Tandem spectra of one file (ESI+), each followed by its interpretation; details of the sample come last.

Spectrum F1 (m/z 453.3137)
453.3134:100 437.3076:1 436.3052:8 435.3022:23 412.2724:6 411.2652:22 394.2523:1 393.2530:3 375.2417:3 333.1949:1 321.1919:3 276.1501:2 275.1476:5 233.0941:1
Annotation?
Precursor loses H2O to 435.3022, C3H6 to 411.2652. No formula scored well. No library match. Elutes at 331 s.

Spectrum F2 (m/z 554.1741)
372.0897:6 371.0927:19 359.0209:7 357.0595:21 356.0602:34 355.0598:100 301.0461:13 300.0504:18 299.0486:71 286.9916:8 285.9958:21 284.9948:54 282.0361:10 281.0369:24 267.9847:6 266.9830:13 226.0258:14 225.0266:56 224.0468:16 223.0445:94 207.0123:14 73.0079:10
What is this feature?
No formula scored well. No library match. Elutes at 374 s.

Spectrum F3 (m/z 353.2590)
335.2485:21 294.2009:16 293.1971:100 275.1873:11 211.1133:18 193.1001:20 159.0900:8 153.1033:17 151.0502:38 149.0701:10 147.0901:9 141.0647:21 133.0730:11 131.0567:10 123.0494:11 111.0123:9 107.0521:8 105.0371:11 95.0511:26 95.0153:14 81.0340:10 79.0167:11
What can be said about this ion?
Precursor loses H2O to 335.2485. Low-mass fragments fit 81.0340 C5H5O+. No formula scored well. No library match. Elutes at 332 s.

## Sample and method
Mass spectrometer: impact HD
Sample: material: EKODE standard; run type: standard
Data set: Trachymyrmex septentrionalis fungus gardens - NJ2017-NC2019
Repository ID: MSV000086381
